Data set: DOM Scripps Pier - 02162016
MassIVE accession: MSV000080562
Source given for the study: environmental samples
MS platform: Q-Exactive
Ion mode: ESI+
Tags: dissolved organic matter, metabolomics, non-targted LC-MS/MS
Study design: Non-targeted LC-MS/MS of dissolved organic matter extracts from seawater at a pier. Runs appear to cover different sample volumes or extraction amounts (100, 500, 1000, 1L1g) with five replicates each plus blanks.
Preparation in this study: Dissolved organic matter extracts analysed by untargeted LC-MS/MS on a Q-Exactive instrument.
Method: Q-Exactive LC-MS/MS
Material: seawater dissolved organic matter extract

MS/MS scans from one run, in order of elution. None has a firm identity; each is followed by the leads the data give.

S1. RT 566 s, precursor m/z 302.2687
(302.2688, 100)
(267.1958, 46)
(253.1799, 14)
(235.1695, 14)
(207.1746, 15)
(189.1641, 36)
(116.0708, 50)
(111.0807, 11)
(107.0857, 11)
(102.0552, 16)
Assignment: [M+H]+ of C17H35NO3; a weak lead is CCCCCCCCCCCCCNC(C(=O)O)C(C)O or something close to it. Confidence 0.66.
Chance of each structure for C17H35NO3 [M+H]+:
  CCCCCCCCCCCCCNC(C(=O)O)C(C)O: 0.66
  something else: 0.34
Annotated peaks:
  102.0552: C4H8NO2+
  107.0857: C8H11+ (C9H25NO3 lost)
  111.0807: C7H11O+ (C10H25NO2 lost)
  116.0708: C5H10NO2+ (C12H26O lost)
  189.1641: C14H21+ (C3H15NO3 lost)
  207.1746: C14H23O+ (C3H13NO2 lost)
  302.2688: C17H36NO3+ (precursor)

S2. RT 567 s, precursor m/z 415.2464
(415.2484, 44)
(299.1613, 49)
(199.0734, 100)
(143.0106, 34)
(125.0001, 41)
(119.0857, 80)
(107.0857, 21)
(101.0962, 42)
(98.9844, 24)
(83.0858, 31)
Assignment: Likely bis(2-butoxyethyl) 2-(3-hydroxybutoxy)ethyl phosphate, CCCCOCCOP(=O)(OCCOCCCC)OCCOCCC(C)O or a close isomer (C18H39O8P, [M+H]+). Likely class: Organic phosphoric acids and derivatives. Confidence 0.77.
Annotated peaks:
  83.0858: C6H11+
  98.9844: H4O4P+
  101.0962: C6H13O+
  107.0857: C8H11+
  119.0857: C9H11+
  125.0001: C2H6O4P+
  143.0106: C2H8O5P+
  199.0734: C6H16O5P+
  299.1613: C12H28O6P+ (C6H12O2 lost)
  415.2484: C18H40O8P+ (precursor)

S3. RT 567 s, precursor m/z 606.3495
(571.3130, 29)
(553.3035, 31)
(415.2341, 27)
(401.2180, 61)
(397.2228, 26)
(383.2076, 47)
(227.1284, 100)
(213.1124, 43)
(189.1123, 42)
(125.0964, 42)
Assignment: Tentative composition C29H52NO12+.
Annotated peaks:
  125.0964: C8H13O+
  189.1123: C9H17O4+
  213.1124: C11H17O4+
  227.1284: C12H19O4+
  383.2076: C20H31O7+
  397.2228: C21H33O7+
  401.2180: C20H33O8+
  415.2341: C21H35O8+ (C8H17NO4 lost)
  571.3130: C29H47O11+ (H2O + NH3 lost)

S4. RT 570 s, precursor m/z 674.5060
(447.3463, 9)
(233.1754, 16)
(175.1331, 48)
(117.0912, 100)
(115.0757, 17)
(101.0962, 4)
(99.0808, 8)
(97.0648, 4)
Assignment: [M+NH4]+ of C33H68O12, probably PPG (11), CC(O)COC(C)COC(C)COC(C)COC(C)COC(C)COC(C)COC(C)COC(C)COC(C)COC(C)CO. Likely class: Organooxygen compounds. Confidence 0.71.
Chance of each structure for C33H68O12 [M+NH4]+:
  PPG (11), CC(O)COC(C)COC(C)COC(C)COC(C)COC(C)COC(C)COC(C)COC(C)COC(C)COC(C)CO: 0.71
  something else: 0.29
Annotated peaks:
  97.0648: C6H9O+
  99.0808: C6H11O+
  101.0962: C6H13O+
  115.0757: C6H11O2+
  117.0912: C6H13O2+
  175.1331: C9H19O3+
  233.1754: C12H25O4+

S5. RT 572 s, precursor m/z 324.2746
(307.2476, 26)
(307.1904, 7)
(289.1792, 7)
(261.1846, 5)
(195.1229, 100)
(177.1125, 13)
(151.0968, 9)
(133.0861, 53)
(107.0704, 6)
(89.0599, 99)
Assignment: [M+NH4]+ of C16H34O5, probably CCCCCCCCOCCOCCOCCOCCO. Likely class: Organooxygen compounds. Confidence 0.71.
Chance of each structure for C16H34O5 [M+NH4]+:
  CCCCCCCCOCCOCCOCCOCCO: 0.71
  something else: 0.29
Annotated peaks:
  89.0599: C4H9O2+ (*CCOCCO)
  107.0704: C4H11O3+ (*OCCOCCO)
  133.0861: C6H13O3+ (*CCOCCOCCO)
  151.0968: C6H15O4+ (*OCCOCCOCCO)
  177.1125: C8H17O4+ (*CCOCCOCCOCCO)
  195.1229: C8H19O5+ (*OCCOCCOCCOCCO)
  307.2476: C16H35O5+ (NH3 lost)

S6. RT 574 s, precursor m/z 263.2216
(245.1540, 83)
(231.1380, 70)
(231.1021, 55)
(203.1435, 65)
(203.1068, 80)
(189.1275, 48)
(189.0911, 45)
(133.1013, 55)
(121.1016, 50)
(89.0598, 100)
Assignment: Composition C14H31O4+; not identified further. A better scan would help confirm this.

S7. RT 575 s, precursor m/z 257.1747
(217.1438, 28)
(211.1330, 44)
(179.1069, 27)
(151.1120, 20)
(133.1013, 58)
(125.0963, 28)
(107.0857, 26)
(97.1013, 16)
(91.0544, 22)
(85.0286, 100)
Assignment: C14H25O4+; most likely C14H24O4 as [M+H]+. No structure assigned. Confidence 0.72.
Annotated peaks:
  85.0286: C4H5O2+ (C10H20O2 lost)
  91.0544: C7H7+ (C7H18O4 lost)
  97.1013: C7H13+ (C7H12O4 lost)
  107.0857: C8H11+ (C6H14O4 lost)
  125.0963: C8H13O+ (C6H12O3 lost)
  133.1013: C10H13+ (C4H12O4 lost)
  151.1120: C10H15O+ (C4H10O3 lost)
  179.1069: C11H15O2+ (C3H10O2 lost)
  211.1330: C12H19O3+ (C2H6O lost)
  217.1438: C11H21O4+ (C3H4 lost)

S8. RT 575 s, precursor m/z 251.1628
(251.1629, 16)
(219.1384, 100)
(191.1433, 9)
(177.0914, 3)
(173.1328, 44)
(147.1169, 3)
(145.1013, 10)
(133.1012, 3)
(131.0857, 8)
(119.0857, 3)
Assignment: Tentative composition C13H24NaO3+. This ion alone may not settle the call. Much of the strong signal is not assigned to this ion.

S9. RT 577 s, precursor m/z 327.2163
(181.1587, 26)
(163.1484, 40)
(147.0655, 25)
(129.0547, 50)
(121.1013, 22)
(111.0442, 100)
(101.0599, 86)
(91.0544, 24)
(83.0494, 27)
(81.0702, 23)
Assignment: Tentative composition C18H31O5+. Confidence 0.85.
Annotated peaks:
  81.0702: C6H9+
  83.0494: C5H7O+
  91.0544: C7H7+
  101.0599: C5H9O2+
  111.0442: C6H7O2+
  121.1013: C9H13+
  129.0547: C6H9O3+ (C12H22O2 lost)
  147.0655: C6H11O4+ (C12H20O lost)
  163.1484: C12H19+ (C6H12O5 lost)
  181.1587: C12H21O+ (C6H10O4 lost)

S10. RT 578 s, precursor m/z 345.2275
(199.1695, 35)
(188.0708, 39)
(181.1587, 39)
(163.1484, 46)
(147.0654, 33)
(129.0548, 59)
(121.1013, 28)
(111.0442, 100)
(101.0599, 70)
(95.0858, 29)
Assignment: C18H33O6+; most likely C18H32O6 as [M+H]+. No structure assigned. Confidence 0.88.
Annotated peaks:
  95.0858: C7H11+
  101.0599: C5H9O2+
  111.0442: C6H7O2+
  121.1013: C9H13+
  129.0548: C6H9O3+
  147.0654: C6H11O4+ (C12H22O2 lost)
  163.1484: C12H19+ (C6H14O6 lost)
  181.1587: C12H21O+ (C6H12O5 lost)
  199.1695: C12H23O2+ (C6H10O4 lost)

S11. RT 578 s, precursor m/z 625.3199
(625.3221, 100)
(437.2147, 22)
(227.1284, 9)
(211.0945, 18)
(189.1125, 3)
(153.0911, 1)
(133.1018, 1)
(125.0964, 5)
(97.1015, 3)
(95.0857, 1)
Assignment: Tentative composition C30H50NaO12+.
Annotated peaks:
  95.0857: C7H11+
  97.1015: C7H13+
  125.0964: C8H13O+
  133.1018: C10H13+
  153.0911: C9H13O2+
  189.1125: C9H17O4+
  211.0945: C9H16NaO4+
  227.1284: C12H19O4+
  437.2147: C21H34NaO8+ (C9H16O4 lost)
  625.3221: C30H50NaO12+ (precursor)

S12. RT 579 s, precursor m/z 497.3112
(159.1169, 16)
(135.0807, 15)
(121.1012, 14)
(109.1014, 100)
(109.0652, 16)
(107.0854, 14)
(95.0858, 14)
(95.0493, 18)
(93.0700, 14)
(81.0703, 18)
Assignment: C27H45O8+; most likely C27H44O8 as [M+H]+. No structure assigned. Confidence 0.84.
Annotated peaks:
  81.0703: C6H9+
  93.0700: C7H9+
  95.0493: C6H7O+
  95.0858: C7H11+
  107.0854: C8H11+
  109.0652: C7H9O+
  109.1014: C8H13+
  121.1012: C9H13+
  135.0807: C9H11O+
  159.1169: C12H15+

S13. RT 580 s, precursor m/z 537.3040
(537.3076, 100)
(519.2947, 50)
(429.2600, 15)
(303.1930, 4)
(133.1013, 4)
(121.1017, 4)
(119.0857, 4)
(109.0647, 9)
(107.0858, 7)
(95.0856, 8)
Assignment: Losses from the precursor: H2O to 519.2947. Fragments with one fitting formula: 133.1013 C10H13+, 121.1017 C9H13+, 119.0857 C9H11+, 109.0647 C7H9O+, 107.0858 C8H11+, 95.0856 C7H11+. No formula scored well. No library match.

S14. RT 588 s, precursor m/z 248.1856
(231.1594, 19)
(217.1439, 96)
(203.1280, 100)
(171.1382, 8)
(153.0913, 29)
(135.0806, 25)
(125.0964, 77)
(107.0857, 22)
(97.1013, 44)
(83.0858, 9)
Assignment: [M+NH4]+ of C12H22O4; a weak lead is 9-O-ethyl 1-O-methyl nonanedioate, CCOC(=O)CCCCCCCC(=O)OC or something close to it. Confidence 0.50.
Chance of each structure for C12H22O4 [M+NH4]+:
  9-O-ethyl 1-O-methyl nonanedioate, CCOC(=O)CCCCCCCC(=O)OC: 0.22
  10-ethoxy-10-oxodecanoic acid, CCOC(=O)CCCCCCCCC(=O)O: 0.05
  something else: 0.73
Annotated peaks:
  83.0858: C6H11+ (C6H15NO4 lost)
  97.1013: C7H13+ (C5H13NO4 lost)
  107.0857: C8H11+ (C4H15NO4 lost)
  125.0964: C8H13O+ (C4H13NO3 lost)
  135.0806: C9H11O+ (C3H15NO3 lost)
  153.0913: C9H13O2+ (C3H13NO2 lost)
  171.1382: C10H19O2+ (C2H7NO2 lost)
  203.1280: C10H19O4+ (C2H7N lost)
  217.1439: C11H21O4+ (CH5N lost)
  231.1594: C12H23O4+ (NH3 lost)

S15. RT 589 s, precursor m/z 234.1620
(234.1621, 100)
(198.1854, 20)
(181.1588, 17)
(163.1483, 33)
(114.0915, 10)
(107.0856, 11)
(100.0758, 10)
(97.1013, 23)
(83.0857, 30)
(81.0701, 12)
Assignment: Tentative composition C12H25ClNO+. Confidence 0.79.
Annotated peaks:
  81.0701: C6H9+ (C6H16ClNO lost)
  83.0857: C6H11+ (C6H14ClNO lost)
  97.1013: C7H13+ (C5H12ClNO lost)
  100.0758: C5H10NO+ (C7H15Cl lost)
  107.0856: C8H11+ (C4H14ClNO lost)
  114.0915: C6H12NO+ (C6H13Cl lost)
  198.1854: C12H24NO+ (HCl lost)
  234.1621: C12H25ClNO+ (precursor)

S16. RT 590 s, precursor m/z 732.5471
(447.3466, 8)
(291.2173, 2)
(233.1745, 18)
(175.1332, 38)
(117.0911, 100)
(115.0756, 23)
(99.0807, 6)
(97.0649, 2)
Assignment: [M+NH4]+ of C36H74O13, probably PPG (12), CC(O)COC(C)COC(C)COC(C)COC(C)COC(C)COC(C)COC(C)COC(C)COC(C)COC(C)COC(C)CO. Likely class: Organooxygen compounds. Confidence 0.89.
Chance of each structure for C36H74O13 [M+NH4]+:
  PPG (12), CC(O)COC(C)COC(C)COC(C)COC(C)COC(C)COC(C)COC(C)COC(C)COC(C)COC(C)COC(C)CO: 0.89
  something else: 0.11
Annotated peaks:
  99.0807: C6H11O+
  115.0756: C6H11O2+
  117.0911: C6H13O2+
  175.1332: C9H19O3+
  233.1745: C12H25O4+

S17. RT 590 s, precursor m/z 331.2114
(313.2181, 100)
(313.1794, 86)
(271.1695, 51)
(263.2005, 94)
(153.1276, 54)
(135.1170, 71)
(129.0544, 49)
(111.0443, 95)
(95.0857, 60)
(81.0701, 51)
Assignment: C17H31O6+; most likely C17H30O6 as [M+H]+. No structure assigned. Confidence 0.93.
Annotated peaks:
  81.0701: C6H9+
  95.0857: C7H11+
  111.0443: C6H7O2+
  129.0544: C6H9O3+
  135.1170: C10H15+ (C7H16O6 lost)
  153.1276: C10H17O+ (C7H14O5 lost)

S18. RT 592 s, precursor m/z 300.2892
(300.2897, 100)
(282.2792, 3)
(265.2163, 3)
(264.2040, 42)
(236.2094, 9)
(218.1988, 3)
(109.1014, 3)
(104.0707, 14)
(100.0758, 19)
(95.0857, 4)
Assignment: Tentative composition C18H38NO2+. A better scan would help confirm this.

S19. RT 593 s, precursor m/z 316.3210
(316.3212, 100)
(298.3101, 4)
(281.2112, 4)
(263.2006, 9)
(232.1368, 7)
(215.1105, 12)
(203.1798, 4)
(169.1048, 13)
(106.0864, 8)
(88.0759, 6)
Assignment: Composition C19H42NO2+; not identified further.

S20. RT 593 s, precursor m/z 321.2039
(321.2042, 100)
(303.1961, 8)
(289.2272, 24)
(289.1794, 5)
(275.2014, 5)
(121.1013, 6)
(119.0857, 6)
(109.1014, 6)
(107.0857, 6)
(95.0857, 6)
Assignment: Composition C17H30NaO4+; not identified further. This ion alone may not settle the call. Confidence 0.98.
Annotated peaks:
  95.0857: C7H11+
  107.0857: C8H11+
  109.1014: C8H13+
  119.0857: C9H11+
  121.1013: C9H13+
  321.2042: C17H30NaO4+ (precursor)

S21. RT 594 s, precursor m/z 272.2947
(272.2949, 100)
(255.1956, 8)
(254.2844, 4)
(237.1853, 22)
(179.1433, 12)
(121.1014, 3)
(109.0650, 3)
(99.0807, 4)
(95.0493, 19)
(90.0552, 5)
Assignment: Tentative composition C17H38NO+. The call may need more than this one scan.

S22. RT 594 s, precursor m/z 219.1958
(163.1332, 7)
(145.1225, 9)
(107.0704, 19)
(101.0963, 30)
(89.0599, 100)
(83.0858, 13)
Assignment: [M+H]+ of C12H26O3, probably 1-[2-(2-butoxyethoxy)ethoxy]butane, CCCCOCCOCCOCCCC. Likely class: Organooxygen compounds. Confidence 0.72.
Chance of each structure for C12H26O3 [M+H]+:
  1-[2-(2-butoxyethoxy)ethoxy]butane, CCCCOCCOCCOCCCC: 0.72
  something else: 0.28
Annotated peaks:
  83.0858: C6H11+ (C6H16O3 lost)
  101.0963: C6H13O+ (*CCOCCCC)
  107.0704: C4H11O3+ (C8H16 lost)
  145.1225: C8H17O2+ (*CCOCCOCCCC)
  163.1332: C8H19O3+ (*OCCOCCOCCCC)

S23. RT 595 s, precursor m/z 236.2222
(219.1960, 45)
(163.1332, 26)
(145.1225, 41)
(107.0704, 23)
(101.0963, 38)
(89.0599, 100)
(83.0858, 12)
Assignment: [M+NH4]+ of C12H26O3, probably 1-[2-(2-butoxyethoxy)ethoxy]butane, CCCCOCCOCCOCCCC. Likely class: Organooxygen compounds. Confidence 0.80.
Chance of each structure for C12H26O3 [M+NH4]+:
  1-[2-(2-butoxyethoxy)ethoxy]butane, CCCCOCCOCCOCCCC: 0.80
  something else: 0.20
Annotated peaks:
  83.0858: C6H11+ (C6H19NO3 lost)
  101.0963: C6H13O+ (*CCOCCCC)
  107.0704: C4H11O3+ (C8H19N lost)
  163.1332: C8H19O3+ (*OCCOCCOCCCC)
  219.1960: C12H27O3+ (NH3 lost)

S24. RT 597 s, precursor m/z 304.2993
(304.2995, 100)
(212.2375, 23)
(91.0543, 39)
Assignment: Benzododecinium, CCCCCCCCCCCC[N+](C)(C)Cc1ccccc1 or a close isomer (C21H38N, [M]+). Likely class: Benzene and substituted derivatives. Confidence 0.97.
Chance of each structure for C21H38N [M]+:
  Benzododecinium, CCCCCCCCCCCC[N+](C)(C)Cc1ccccc1: 0.97
  something else: 0.03
Annotated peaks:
  91.0543: C7H7+
  212.2375: C14H30N+ (C7H8 lost)
  304.2995: C21H38N+ (precursor)

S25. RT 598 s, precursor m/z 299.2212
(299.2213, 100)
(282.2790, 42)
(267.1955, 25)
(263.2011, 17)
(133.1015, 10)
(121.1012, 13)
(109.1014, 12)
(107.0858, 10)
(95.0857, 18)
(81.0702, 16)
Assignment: C17H31O4+; most likely C17H30O4 as [M+H]+. No structure assigned. A better scan would help confirm this. Confidence 0.70.
Annotated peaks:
  81.0702: C6H9+
  95.0857: C7H11+
  107.0858: C8H11+ (C9H20O4 lost)
  109.1014: C8H13+ (C9H18O4 lost)
  121.1012: C9H13+ (C8H18O4 lost)
  133.1015: C10H13+ (C7H18O4 lost)
  263.2011: C17H27O2+ (2 H2O lost)
  267.1955: C16H27O3+ (CH4O lost)
  299.2213: C17H31O4+ (precursor)

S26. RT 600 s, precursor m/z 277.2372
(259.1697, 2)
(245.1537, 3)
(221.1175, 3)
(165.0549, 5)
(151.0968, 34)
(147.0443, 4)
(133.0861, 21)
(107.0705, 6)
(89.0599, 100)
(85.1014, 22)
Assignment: Tentatively 2-[2-(2-nonoxyethoxy)ethoxy]ethanol, CCCCCCCCCOCCOCCOCCO (C15H32O4, [M+H]+). Likely class: Organooxygen compounds. Confidence 0.60.
Chance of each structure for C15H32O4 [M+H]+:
  2-[2-(2-nonoxyethoxy)ethoxy]ethanol, CCCCCCCCCOCCOCCOCCO: 0.60
  something else: 0.40
Annotated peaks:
  85.1014: C6H13+ (C9H20O4 lost)
  107.0705: C4H11O3+ (C11H22O lost)
  151.0968: C6H15O4+ (C9H18 lost)

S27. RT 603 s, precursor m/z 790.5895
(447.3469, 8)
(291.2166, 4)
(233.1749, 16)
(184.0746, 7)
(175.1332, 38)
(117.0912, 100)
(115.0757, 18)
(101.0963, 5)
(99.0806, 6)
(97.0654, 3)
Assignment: [M+NH4]+ of C39H80O14, probably CC(O)COC(C)COC(C)COC(C)COC(C)COC(C)COC(C)COC(C)COC(C)COC(C)COC(C)COC(C)COC(C)CO. Likely class: Organooxygen compounds. Confidence 0.76.
Chance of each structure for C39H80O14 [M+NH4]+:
  CC(O)COC(C)COC(C)COC(C)COC(C)COC(C)COC(C)COC(C)COC(C)COC(C)COC(C)COC(C)COC(C)CO: 0.76
  something else: 0.24
Annotated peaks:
  99.0806: C6H11O+
  101.0963: C6H13O+
  115.0757: C6H11O2+
  117.0912: C6H13O2+
  175.1332: C9H19O3+
  233.1749: C12H25O4+

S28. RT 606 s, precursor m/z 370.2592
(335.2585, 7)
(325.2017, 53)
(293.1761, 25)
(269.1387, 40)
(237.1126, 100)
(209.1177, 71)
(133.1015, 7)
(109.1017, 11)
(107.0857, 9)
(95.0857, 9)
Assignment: Tentative composition C20H36NO5+. Confidence 0.58.
Annotated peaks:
  95.0857: C7H11+
  107.0857: C8H11+
  109.1017: C8H13+
  133.1015: C10H13+
  209.1177: C12H17O3+ (C8H19NO2 lost)
  269.1387: C14H21O5+ (C6H15N lost)
  293.1761: C17H25O4+ (C3H11NO lost)
  325.2017: C18H29O5+ (C2H7N lost)

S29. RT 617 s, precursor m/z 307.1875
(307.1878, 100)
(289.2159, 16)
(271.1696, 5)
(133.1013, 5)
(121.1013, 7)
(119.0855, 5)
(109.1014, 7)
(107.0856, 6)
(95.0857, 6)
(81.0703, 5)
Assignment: C16H28NaO4+; most likely C16H28O4 as [M+Na]+. No structure assigned. Confidence 0.88.
Annotated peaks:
  81.0703: C6H9+
  95.0857: C7H11+
  107.0856: C8H11+
  109.1014: C8H13+ (C8H15NaO4 lost)
  119.0855: C9H11+ (C7H17NaO4 lost)
  121.1013: C9H13+ (C7H15NaO4 lost)
  133.1013: C10H13+ (C6H15NaO4 lost)
  307.1878: C16H28NaO4+ (precursor)

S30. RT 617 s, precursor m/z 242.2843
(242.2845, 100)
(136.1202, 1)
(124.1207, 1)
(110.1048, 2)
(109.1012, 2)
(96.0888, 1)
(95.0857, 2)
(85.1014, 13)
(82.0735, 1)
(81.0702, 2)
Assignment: Composition C16H36N+; not identified further.

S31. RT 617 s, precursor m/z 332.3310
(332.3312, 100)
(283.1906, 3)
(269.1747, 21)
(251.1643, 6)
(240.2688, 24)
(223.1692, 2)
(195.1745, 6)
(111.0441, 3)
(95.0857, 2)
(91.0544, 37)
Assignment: Likely Benzyl-dimethyl-tetradecylammonium, CCCCCCCCCCCCCC[N+](C)(C)Cc1ccccc1 or a close isomer (C23H42N, [M]+). Confidence 0.87.
Chance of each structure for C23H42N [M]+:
  Benzyl-dimethyl-tetradecylammonium, CCCCCCCCCCCCCC[N+](C)(C)Cc1ccccc1: 0.18
  something else: 0.82
Annotated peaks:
  91.0544: C7H7+
  95.0857: C7H11+
  240.2688: C16H34N+ (C7H8 lost)
  332.3312: C23H42N+ (precursor)

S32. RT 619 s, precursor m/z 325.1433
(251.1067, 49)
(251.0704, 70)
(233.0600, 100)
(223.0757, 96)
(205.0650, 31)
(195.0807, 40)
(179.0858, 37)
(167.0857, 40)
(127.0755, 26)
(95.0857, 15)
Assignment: C20H21O4+; most likely C20H20O4 as [M+H]+. No structure assigned. Confidence 0.88.
Annotated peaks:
  95.0857: C7H11+
  127.0755: C7H11O2+ (C13H10O2 lost)
  167.0857: C13H11+ (C7H10O4 lost)
  179.0858: C14H11+ (C6H10O4 lost)
  195.0807: C14H11O+ (C6H10O3 lost)
  205.0650: C15H9O+ (C5H12O3 lost)
  223.0757: C15H11O2+ (C5H10O2 lost)
  251.0704: C16H11O3+ (C4H10O lost)
  251.1067: C17H15O2+ (C3H6O2 lost)

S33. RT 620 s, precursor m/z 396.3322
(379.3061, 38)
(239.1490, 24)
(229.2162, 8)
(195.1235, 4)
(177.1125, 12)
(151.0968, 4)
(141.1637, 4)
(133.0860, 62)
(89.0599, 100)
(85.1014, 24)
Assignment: [M+NH4]+ of C20H42O6; a weak lead is 2-[2-[2-[2-(2-decoxyethoxy)ethoxy]ethoxy]ethoxy]ethanol, CCCCCCCCCCOCCOCCOCCOCCOCCO or something close to it. Likely class: Organooxygen compounds. Confidence 0.51.
Chance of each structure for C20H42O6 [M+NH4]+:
  2-[2-[2-[2-(2-decoxyethoxy)ethoxy]ethoxy]ethoxy]ethanol, CCCCCCCCCCOCCOCCOCCOCCOCCO: 0.51
  CCCCC(C)CCCCOCCOCCOCCOCCOCCO: 0.06
  CCCCCCC(C)CCOCCOCCOCCOCCOCCO: 0.05
  CC(C)CCCCCCCOCCOCCOCCOCCOCCO: 0.04
  CCCCCC(C)CCCOCCOCCOCCOCCOCCO: 0.04
  something else: 0.30
Annotated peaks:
  85.1014: C6H13+
  89.0599: C4H9O2+
  133.0860: C6H13O3+
  177.1125: C8H17O4+
  239.1490: C10H23O6+ (C10H23N lost)
  379.3061: C20H43O6+ (NH3 lost)

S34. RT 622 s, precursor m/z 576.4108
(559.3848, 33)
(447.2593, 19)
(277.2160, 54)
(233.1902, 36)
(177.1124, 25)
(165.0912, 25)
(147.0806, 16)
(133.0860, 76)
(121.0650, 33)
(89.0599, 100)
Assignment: Tentatively Anapoe-X-114, CC(C)(C)CC(C)(C)c1ccc(OCCOCCOCCOCCOCCOCCOCCOCCO)cc1 (C30H54O9, [M+NH4]+). Confidence 0.53.
Chance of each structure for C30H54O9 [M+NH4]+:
  Anapoe-X-114, CC(C)(C)CC(C)(C)c1ccc(OCCOCCOCCOCCOCCOCCOCCOCCO)cc1: 0.53
  CCCCCCCCc1ccc(OCCOCCOCCOCCOCCOCCOCCOCCO)cc1: 0.11
  something else: 0.36
Annotated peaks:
  89.0599: C4H9O2+
  121.0650: C8H9O+
  133.0860: C6H13O3+
  147.0806: C10H11O+
  165.0912: C10H13O2+
  177.1124: C8H17O4+
  233.1902: C16H25O+
  277.2160: C18H29O2+
  447.2593: C22H39O9+ (C8H19N lost)
  559.3848: C30H55O9+ (NH3 lost)
